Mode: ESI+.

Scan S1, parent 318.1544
Peak: 60.082 / 15 [C3H10N+]
Peak: 83.050 / 19 [C5H7O+]
Peak: 84.081 / 9 [C5H10N+]
Peak: 85.029 / 71 [C4H5O2+]
Peak: 86.097 / 11 [C5H12N+]
Peak: 111.044 / 35 [C6H7O2+]
Peak: 132.102 / 7 [C6H14NO2+]
Peak: 136.076 / 11 [C8H10NO+]
Peak: 136.931 / 11
Peak: 137.046 / 42 [C4H9O5+]
Peak: 154.942 / 10
Peak: 169.986 / 100
Peak: 182.081 / 14 [C9H12NO3+]
Peak: 185.960 / 10
Peak: 196.879 / 8
Peak: 197.952 / 14
Peak: 236.941 / 8
Peak: 277.918 / 28
Peak: 295.929 / 8
Peak: 300.144 / 81 [C14H22NO6+]
Peak: 301.147 / 13
Peak: 318.155 / 10 [precursor]
Tentatively the lipid CAR 7:2;O3 (C14H23NO7, [M+H]+). Estimated probability 0.50. Retention 0.3 min.

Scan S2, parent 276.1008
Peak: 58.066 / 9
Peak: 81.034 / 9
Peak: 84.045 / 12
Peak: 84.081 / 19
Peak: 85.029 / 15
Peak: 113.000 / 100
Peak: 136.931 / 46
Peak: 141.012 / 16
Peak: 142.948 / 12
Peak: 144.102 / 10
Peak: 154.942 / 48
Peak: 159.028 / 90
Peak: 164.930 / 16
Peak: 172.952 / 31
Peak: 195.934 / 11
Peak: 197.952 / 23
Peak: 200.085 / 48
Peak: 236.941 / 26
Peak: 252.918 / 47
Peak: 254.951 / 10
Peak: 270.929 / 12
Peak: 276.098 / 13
Fragments with one fitting formula: 85.029 C4H5O2+, 84.081 C5H10N+, 84.045 C4H6NO+, 81.034 C5H5O+, 58.066 C3H8N+. Retention 0.3 min.

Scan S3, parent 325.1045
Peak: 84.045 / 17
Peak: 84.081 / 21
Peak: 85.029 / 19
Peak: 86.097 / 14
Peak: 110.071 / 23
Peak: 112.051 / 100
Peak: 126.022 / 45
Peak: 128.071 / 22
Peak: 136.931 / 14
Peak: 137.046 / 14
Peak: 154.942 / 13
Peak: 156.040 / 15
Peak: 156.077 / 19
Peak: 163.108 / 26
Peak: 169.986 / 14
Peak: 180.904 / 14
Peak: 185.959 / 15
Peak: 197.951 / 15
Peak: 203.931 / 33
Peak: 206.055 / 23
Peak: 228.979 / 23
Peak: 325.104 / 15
Fragments with one fitting formula: 156.077 C6H10N3O2+, 128.071 C6H10NO2+, 112.051 C4H6N3O+, 110.071 C5H8N3+, 86.097 C5H12N+, 85.029 C4H5O2+, 84.081 C5H10N+, 84.045 C4H6NO+. Retention 0.3 min.

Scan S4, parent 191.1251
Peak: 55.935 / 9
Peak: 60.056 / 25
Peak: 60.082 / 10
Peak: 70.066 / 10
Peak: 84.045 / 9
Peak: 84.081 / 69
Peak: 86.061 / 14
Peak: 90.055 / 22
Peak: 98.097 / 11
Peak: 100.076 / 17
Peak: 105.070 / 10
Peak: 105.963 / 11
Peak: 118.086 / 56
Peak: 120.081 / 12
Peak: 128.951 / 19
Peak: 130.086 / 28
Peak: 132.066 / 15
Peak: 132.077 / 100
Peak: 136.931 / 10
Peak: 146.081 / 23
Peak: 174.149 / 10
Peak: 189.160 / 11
Fragments with one fitting formula: 146.081 C6H12NO3+, 132.066 C5H10NO3+, 118.086 C5H12NO2+. Retention 0.3 min.

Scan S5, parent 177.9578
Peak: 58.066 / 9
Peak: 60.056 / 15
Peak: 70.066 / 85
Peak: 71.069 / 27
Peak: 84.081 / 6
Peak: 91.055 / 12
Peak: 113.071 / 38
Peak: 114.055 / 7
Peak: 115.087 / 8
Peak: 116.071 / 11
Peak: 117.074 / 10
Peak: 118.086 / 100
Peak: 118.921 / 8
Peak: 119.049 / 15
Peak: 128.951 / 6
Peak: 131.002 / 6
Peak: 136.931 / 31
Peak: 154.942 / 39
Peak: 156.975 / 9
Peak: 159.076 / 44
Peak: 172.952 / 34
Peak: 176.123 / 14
Reads as inorganic or metal-containing ion. This scan alone may not settle the call. Estimated probability 0.78. Retention 0.3 min.

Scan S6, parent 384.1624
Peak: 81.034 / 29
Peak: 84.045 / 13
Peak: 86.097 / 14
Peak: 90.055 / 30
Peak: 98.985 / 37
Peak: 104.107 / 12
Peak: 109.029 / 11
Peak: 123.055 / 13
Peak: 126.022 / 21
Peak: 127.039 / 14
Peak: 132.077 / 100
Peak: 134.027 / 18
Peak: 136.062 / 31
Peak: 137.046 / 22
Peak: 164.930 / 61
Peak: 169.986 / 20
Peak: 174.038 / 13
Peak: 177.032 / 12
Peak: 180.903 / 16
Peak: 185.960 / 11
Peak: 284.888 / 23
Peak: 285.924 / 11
Fragments with one fitting formula: 127.039 C6H7O3+, 109.029 C6H5O2+, 104.107 C5H14NO+, 90.055 C3H8NO2+, 86.097 C5H12N+, 84.045 C4H6NO+, 81.034 C5H5O+. Retention 0.4 min.

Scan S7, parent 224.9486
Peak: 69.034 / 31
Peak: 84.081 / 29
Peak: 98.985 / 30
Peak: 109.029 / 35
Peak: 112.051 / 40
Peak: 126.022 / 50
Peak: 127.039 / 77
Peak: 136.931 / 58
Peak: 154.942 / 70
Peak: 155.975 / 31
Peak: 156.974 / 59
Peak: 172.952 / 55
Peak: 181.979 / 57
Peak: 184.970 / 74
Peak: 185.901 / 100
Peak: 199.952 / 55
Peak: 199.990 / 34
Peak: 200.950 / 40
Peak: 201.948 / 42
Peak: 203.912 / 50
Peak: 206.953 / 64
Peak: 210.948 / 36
Reads as inorganic or metal-containing ion. Estimated probability 0.80. Retention 0.4 min.

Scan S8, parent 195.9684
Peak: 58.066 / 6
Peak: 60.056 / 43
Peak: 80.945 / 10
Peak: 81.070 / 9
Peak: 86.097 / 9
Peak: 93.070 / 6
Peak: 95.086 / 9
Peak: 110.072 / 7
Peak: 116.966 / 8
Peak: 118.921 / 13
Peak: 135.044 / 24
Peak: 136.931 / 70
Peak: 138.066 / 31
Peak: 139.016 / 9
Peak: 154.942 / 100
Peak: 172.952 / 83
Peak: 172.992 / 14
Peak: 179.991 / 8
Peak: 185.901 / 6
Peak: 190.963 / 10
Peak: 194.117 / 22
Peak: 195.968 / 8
Reads as metal adduct ion. Estimated probability 0.55. Retention 0.4 min.

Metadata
Mass spectrometer: Q Exactive
Run type: pooled QC
Method: C8 column, positive mode, Q Exactive
Study: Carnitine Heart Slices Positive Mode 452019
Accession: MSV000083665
